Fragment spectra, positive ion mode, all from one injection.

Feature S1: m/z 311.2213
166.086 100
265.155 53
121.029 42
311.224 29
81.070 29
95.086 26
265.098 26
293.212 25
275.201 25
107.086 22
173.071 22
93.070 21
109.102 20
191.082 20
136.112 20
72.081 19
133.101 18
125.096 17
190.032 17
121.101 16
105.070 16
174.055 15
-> Mass differences fit H2O to 293.212, 2 H2O to 275.201. Small ions: 136.112 C9H14N+, 133.101 C10H13+, 125.096 C8H13O+, 121.101 C9H13+, 109.102 C8H13+, 107.086 C8H11+, 105.070 C8H9+, 95.086 C7H11+, 93.070 C7H9+. It comes off at 10.5 min.

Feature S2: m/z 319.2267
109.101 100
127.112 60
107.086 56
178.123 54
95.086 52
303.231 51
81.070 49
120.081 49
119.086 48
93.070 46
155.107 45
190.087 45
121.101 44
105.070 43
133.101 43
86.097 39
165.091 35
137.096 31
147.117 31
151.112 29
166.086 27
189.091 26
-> Small ions: 155.107 C9H15O2+, 151.112 C10H15O+, 147.117 C11H15+, 137.096 C9H13O+, 133.101 C10H13+, 127.112 C8H15O+, 121.101 C9H13+, 119.086 C9H11+, 109.101 C8H13+, 107.086 C8H11+, 105.070 C8H9+, 95.086 C7H11+, 93.070 C7H9+, 86.097 C5H12N+, 81.070 C6H9+. Commonly read as 86.097 (leucine or isoleucine immonium), though other structures fit. It comes off at 10.5 min.

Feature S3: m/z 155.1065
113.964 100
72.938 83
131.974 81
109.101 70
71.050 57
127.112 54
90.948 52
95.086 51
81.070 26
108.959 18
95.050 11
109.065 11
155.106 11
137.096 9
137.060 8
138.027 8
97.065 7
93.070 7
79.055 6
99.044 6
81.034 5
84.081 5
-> C9H15O2+; most likely C9H14O2 as [M+H]+. No structure assigned. It comes off at 10.6 min.

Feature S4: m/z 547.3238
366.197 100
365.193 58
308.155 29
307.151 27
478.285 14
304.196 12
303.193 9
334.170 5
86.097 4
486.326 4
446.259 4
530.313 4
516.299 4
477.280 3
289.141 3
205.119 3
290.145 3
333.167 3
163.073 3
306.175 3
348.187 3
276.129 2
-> Ion formula probably C29H48NaO8+. Another ion of the same compound would help confirm this. Much of the strong signal is not assigned to this ion. It comes off at 10.6 min.

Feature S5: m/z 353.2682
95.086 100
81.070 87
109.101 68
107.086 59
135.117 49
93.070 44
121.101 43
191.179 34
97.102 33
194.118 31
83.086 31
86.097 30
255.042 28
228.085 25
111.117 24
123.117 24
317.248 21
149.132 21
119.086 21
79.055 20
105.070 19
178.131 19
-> Mass differences fit 2 H2O to 317.248. Small ions: 149.132 C11H17+, 135.117 C10H15+, 123.117 C9H15+, 121.101 C9H13+, 119.086 C9H11+, 111.117 C8H15+, 109.101 C8H13+, 107.086 C8H11+, 105.070 C8H9+, 97.102 C7H13+, 95.086 C7H11+, 93.070 C7H9+, 86.097 C5H12N+, 83.086 C6H11+, 81.070 C6H9+, 79.055 C6H7+. Commonly read as 86.097 (leucine or isoleucine immonium), though other structures fit. It comes off at 10.6 min.

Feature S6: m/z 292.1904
192.110 100
209.136 68
164.115 68
119.086 67 C9H11+ loss of C8H15NO3
179.143 50 C12H19O+ loss of C5H7NO2
163.112 49 C11H15O+ loss of C6H11NO2
275.200 48
120.089 47
146.104 47
191.107 44 C12H15O2+ loss of C5H11NO
145.101 42 C11H13+ loss of C6H13NO3
247.205 37
107.086 29 C8H11+ loss of C9H15NO3
208.133 28 C12H18NO2+ loss of C5H8O
171.102 26 C9H15O3+ loss of C8H11N
93.070 26 C7H9+ loss of C10H17NO3
91.055 24 C7H7+
147.080 23 C10H11O+ loss of C7H15NO2
121.101 23 C9H13+ loss of C8H13NO3
81.070 23 C6H9+
125.096 23 C8H13O+ loss of C9H13NO2
95.086 21 C7H11+ loss of C10H15NO3
-> C17H26NO3+; most likely C17H25NO3 as [M+H]+. No structure assigned. This scan alone may not settle the call. It comes off at 10.6 min.

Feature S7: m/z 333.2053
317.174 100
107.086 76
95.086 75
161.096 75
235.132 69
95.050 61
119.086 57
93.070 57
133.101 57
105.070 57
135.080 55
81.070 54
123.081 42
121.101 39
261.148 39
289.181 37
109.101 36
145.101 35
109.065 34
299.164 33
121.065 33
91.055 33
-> Small ions: 161.096 C11H13O+, 145.101 C11H13+, 135.080 C9H11O+, 133.101 C10H13+, 123.081 C8H11O+, 121.101 C9H13+, 121.065 C8H9O+, 119.086 C9H11+, 109.101 C8H13+, 109.065 C7H9O+, 107.086 C8H11+, 105.070 C8H9+, 95.086 C7H11+, 95.050 C6H7O+, 93.070 C7H9+, 91.055 C7H7+, 81.070 C6H9+. Commonly read as 91.055 (benzyl or tropylium), though other structures fit. Tentative formulas, best first: C20H29O4+ (86% of fragment height). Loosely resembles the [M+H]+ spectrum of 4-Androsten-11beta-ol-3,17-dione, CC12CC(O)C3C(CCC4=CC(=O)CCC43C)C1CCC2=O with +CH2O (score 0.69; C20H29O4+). It comes off at 10.6 min.

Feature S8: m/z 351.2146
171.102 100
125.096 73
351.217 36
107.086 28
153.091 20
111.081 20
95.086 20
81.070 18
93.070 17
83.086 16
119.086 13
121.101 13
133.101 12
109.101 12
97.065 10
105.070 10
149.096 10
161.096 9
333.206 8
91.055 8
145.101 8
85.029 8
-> Small ions: 171.102 C9H15O3+, 161.096 C11H13O+, 149.096 C10H13O+, 145.101 C11H13+, 133.101 C10H13+, 125.096 C8H13O+, 121.101 C9H13+, 119.086 C9H11+, 111.081 C7H11O+, 109.101 C8H13+, 107.086 C8H11+, 105.070 C8H9+, 97.065 C6H9O+, 95.086 C7H11+, 93.070 C7H9+, 91.055 C7H7+, 85.029 C4H5O2+, 83.086 C6H11+, 81.070 C6H9+. Tentative formulas, best first: C18H32NaO5+ (97% of fragment height). It comes off at 10.6 min.

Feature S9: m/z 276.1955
191.107 100 C12H15O2+ loss of C5H11N
163.112 86 C11H15O+ loss of C6H11NO
119.086 66 C9H11+ loss of C8H15NO2
145.101 61 C11H13+ loss of C6H13NO2
117.070 20 C9H9+ loss of C8H17NO2
86.097 20 C5H12N+ loss of C12H14O2
91.055 18 C7H7+ loss of C10H19NO2
276.195 14 C17H26NO2+ precursor
121.101 13 C9H13+ loss of C8H13NO2
135.117 11 C10H15+ loss of C7H11NO2
93.070 11 C7H9+ loss of C10H17NO2
105.070 9 C8H9+ loss of C9H17NO2
79.055 7 C6H7+ loss of C11H19NO2
147.117 7 C11H15+ loss of C6H11NO2
83.050 6 C5H7O+ loss of C12H19NO
107.086 6 C8H11+ loss of C9H15NO2
121.065 5 C8H9O+ loss of C9H17NO
107.049 4 C7H7O+ loss of C10H19NO
81.070 3
135.080 2
173.096 2
130.078 2
-> C17H26NO2+; most likely C17H25NO2 as [M+H]+. No structure assigned. It comes off at 10.7 min.

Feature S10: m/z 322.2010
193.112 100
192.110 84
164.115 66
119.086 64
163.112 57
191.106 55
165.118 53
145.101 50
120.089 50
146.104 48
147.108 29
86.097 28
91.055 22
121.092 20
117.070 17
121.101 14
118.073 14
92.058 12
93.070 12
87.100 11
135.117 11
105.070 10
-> Composition C18H28NO4+; not identified further. Much of the strong signal is not assigned to this ion. It comes off at 10.7 min.

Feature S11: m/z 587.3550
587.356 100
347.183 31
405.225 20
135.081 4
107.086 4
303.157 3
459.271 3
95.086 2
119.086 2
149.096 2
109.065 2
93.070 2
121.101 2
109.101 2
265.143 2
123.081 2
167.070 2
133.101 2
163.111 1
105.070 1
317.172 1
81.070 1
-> Small ions: 149.096 C10H13O+, 135.081 C9H11O+, 123.081 C8H11O+, 121.101 C9H13+, 119.086 C9H11+, 109.101 C8H13+, 109.065 C7H9O+, 107.086 C8H11+, 95.086 C7H11+, 93.070 C7H9+. Tentative formulas, best first: C27H56O11P+ (96% of fragment height); C32H52NaO8+ (96% of fragment height). It comes off at 10.7 min.

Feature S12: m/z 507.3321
95.050 100 C6H7O+
95.086 64 C7H11+
107.086 63 C8H11+
185.117 51 C10H17O3+
113.060 43 C6H9O2+
135.080 43 C9H11O+
121.101 38 C9H13+
93.070 37 C7H9+
97.065 36 C6H9O+
109.065 31 C7H9O+
149.096 30 C10H13O+
119.086 29 C9H11+
109.101 28 C8H13+
161.096 28 C11H13O+
159.117 27 C12H15+
133.101 26 C10H13+
105.070 26 C8H9+
81.070 26 C6H9+
137.132 26 C10H17+
139.112 25 C9H15O+
125.096 24 C8H13O+
181.086 24 C10H13O3+
-> Ion formula probably C29H47O7+. Another ion of the same compound would help confirm this. It comes off at 10.7 min.

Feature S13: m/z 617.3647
617.366 100 C33H54NaO9+ precursor
359.183 75 C19H28NaO5+
417.224 68 C22H34NaO6+
135.080 25 C9H11O+
107.086 15 C8H11+
109.065 8 C7H9O+
155.070 8 C8H11O3+
151.073 4 C7H12NaO2+
91.055 4 C7H7+
105.070 3 C8H9+
489.283 3
317.209 3
95.086 3
113.060 3
99.081 3
315.157 3
119.086 2
121.101 2
95.050 2
133.101 2
223.131 2
109.101 2
-> Ion formula probably C33H54NaO9+. It comes off at 10.8 min.

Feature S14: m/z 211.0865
211.086 100 C13H11N2O+ precursor
193.076 17 C13H9N2+ loss of H2O
169.076 13 C11H9N2+ loss of C2H2O
86.097 6
70.066 4
185.071 3 C11H9N2O+ loss of C2H2
98.060 2
183.149 1
85.029 1
138.128 1
109.101 1
95.086 1
114.092 1
107.086 1
167.060 1
-> [M+H]+ of C13H10N2O, probably 1-acetyl beta carboline, CC(=O)c1nccc2c1[nH]c1ccccc12. It comes off at 10.8 min.
Structure candidates for C13H10N2O [M+H]+, most likely first: 1-acetyl beta carboline, CC(=O)c1nccc2c1[nH]c1ccccc12 0.72 | 1-(9H-pyrido[3,4-b]indol-4-yl)ethanone, CC(=O)c1cncc2[nH]c3ccccc3c12 0.05 | not listed 0.23

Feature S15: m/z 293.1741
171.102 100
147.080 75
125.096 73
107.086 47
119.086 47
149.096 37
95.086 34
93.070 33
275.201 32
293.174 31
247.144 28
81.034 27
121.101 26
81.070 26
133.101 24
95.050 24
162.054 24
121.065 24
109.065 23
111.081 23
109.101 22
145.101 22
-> Tentative formulas, best first: C17H25O4+ (87% of fragment height). If right, neutral C17H24O4, [M+H]+. If C17H25O4+: fragment formulas: 171.102 C9H15O3+, 149.096 C10H13O+, 147.080 C10H11O+, 145.101 C11H13+, 133.101 C10H13+, 125.096 C8H13O+, 121.101 C9H13+, 121.065 C8H9O+, 119.086 C9H11+, 111.081 C7H11O+, 109.101 C8H13+, 109.065 C7H9O+, 107.086 C8H11+, 95.086 C7H11+, 95.050 C6H7O+, 93.070 C7H9+, 81.070 C6H9+, 81.034 C5H5O+. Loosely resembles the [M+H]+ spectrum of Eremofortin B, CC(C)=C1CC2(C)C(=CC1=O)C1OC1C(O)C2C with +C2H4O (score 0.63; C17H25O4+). It comes off at 10.8 min.

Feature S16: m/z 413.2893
95.086 100 C7H11+
359.258 97 C23H35O3+ loss of 3 H2O
81.070 97 C6H9+
377.268 73 C23H37O4+ loss of 2 H2O
107.086 71 C8H11+
307.263 69 C20H35O2+ loss of C3H6O4
109.101 63 C8H13+
121.101 56 C9H13+
271.144 54
93.070 47 C7H9+
341.247 43 C23H33O2+ loss of H8O4
135.117 42 C10H15+
159.117 40 C12H15+
133.101 39 C10H13+
105.070 38 C8H9+
119.086 37 C9H11+
111.081 35 C7H11O+
123.117 35 C9H15+
145.101 35 C11H13+
317.247 34 C21H33O2+ loss of C2H8O4
353.268 34 C21H37O4+ loss of C2H4O2
265.252 31 C18H33O+ loss of C5H8O5
-> C23H41O6+; most likely C23H40O6 as [M+H]+. No structure assigned. It comes off at 10.9 min.

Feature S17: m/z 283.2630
140.143 100
95.086 85 C7H11+ loss of C11H24O2
109.101 81 C8H13+ loss of C10H22O2
81.070 67 C6H9+
121.101 37 C9H13+ loss of C9H22O2
107.086 31 C8H11+ loss of C10H24O2
83.086 31 C6H11+
93.070 29 C7H9+ loss of C11H26O2
123.117 28 C9H15+ loss of C9H20O2
135.117 25 C10H15+ loss of C8H20O2
247.242 19 C18H31+ loss of 2 H2O
149.132 18 C11H17+ loss of C7H18O2
97.102 17 C7H13+ loss of C11H22O2
133.101 15 C10H13+ loss of C8H22O2
163.148 15
137.132 14 C10H17+ loss of C8H18O2
79.055 14 C6H7+
91.055 14 C7H7+ loss of C11H28O2
83.050 13 C5H7O+
105.070 13 C8H9+ loss of C10H26O2
191.179 12
119.086 11 C9H11+ loss of C9H24O2
-> Composition C18H35O2+; not identified further. Class: Fatty Acyls. It comes off at 10.9 min.

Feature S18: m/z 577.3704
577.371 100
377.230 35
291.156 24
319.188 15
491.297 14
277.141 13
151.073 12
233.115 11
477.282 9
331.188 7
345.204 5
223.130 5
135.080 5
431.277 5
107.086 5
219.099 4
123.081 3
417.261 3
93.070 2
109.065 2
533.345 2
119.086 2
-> Small ions: 135.080 C9H11O+, 123.081 C8H11O+, 119.086 C9H11+, 109.065 C7H9O+, 107.086 C8H11+, 93.070 C7H9+. It comes off at 11.1 min.

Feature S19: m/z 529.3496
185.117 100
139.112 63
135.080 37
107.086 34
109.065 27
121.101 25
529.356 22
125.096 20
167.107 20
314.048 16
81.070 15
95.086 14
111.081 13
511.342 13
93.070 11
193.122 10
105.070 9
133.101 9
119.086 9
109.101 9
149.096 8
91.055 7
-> Tentative formulas, best first: C25H54O9P+ (91% of fragment height); C30H50NaO6+ (91% of fragment height); C27H49N2O8+ (91% of fragment height). If right, neutral C25H53O9P, [M+H]+. If C25H54O9P+: peaks explained: 193.122 C12H17O2+, 185.117 C10H17O3+, 167.107 C10H15O2+, 149.096 C10H13O+, 139.112 C9H15O+, 135.080 C9H11O+, 133.101 C10H13+, 125.096 C8H13O+, 121.101 C9H13+, 119.086 C9H11+, 111.081 C7H11O+, 109.101 C8H13+, 109.065 C7H9O+, 107.086 C8H11+, 105.070 C8H9+, 95.086 C7H11+, 93.070 C7H9+, 91.055 C7H7+, 81.070 C6H9+. It comes off at 11.1 min.

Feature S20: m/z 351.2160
171.102 100 C9H15O3+ loss of C11H16O2
125.096 67 C8H13O+
263.081 49
291.076 25
107.086 23 C8H11+
247.087 19
153.091 19 C9H13O2+ loss of C11H18O3
95.086 18 C7H11+
111.081 18 C7H11O+
83.086 15 C6H11+
81.071 13 C6H9+
93.070 13 C7H9+
323.103 13
206.084 10
109.102 10 C8H13+
121.101 10 C9H13+
133.101 9 C10H13+
119.086 9 C9H11+
97.065 9 C6H9O+
351.213 8
161.096 8 C11H13O+ loss of C9H18O4
135.117 8 C10H15+
-> C20H31O5+; most likely C20H30O5 as [M+H]+. No structure assigned. It comes off at 11.2 min.

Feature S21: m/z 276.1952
121.029 100 C7H5O2+ loss of C10H21N
156.175 49 C10H22N+ loss of C7H4O2
276.195 45 C17H26NO2+ precursor
107.086 32 C8H11+ loss of C9H15NO2
93.070 22 C7H9+ loss of C10H17NO2
191.107 22 C12H15O2+ loss of C5H11N
108.089 20
117.070 19 C9H9+ loss of C8H17NO2
163.112 18 C11H15O+ loss of C6H11NO
83.086 18 C6H11+ loss of C11H15NO2
150.136 18
121.101 18 C9H13+ loss of C8H13NO2
81.070 17 C6H9+ loss of C11H17NO2
149.132 16 C11H17+ loss of C6H9NO2
95.086 16 C7H11+ loss of C10H15NO2
119.086 15 C9H11+ loss of C8H15NO2
231.100 15
145.065 13 C10H9O+ loss of C7H17NO
145.101 13 C11H13+ loss of C6H13NO2
94.074 11
109.102 11 C8H13+ loss of C9H13NO2
135.117 11 C10H15+ loss of C7H11NO2
-> C17H26NO2+; most likely C17H25NO2 as [M+H]+. No structure assigned. It comes off at 11.2 min.

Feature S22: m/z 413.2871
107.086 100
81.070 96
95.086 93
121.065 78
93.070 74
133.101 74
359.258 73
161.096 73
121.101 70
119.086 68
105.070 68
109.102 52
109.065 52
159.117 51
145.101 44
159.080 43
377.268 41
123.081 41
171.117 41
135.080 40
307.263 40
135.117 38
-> Small ions: 171.117 C13H15+, 161.096 C11H13O+, 159.117 C12H15+, 159.080 C11H11O+, 145.101 C11H13+, 135.117 C10H15+, 135.080 C9H11O+, 133.101 C10H13+, 123.081 C8H11O+, 121.101 C9H13+, 121.065 C8H9O+, 119.086 C9H11+, 109.102 C8H13+, 109.065 C7H9O+, 107.086 C8H11+, 105.070 C8H9+, 95.086 C7H11+, 93.070 C7H9+, 81.070 C6H9+. Tentative formulas, best first: C27H41OS+ (91% of fragment height); C21H42NaO6+ (91% of fragment height). It comes off at 11.2 min.

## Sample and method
Organism: Streptomyces scabies
MS platform: Q Exactive
Medium: MYM
Extract: methanol
Genotype: wild type
Title: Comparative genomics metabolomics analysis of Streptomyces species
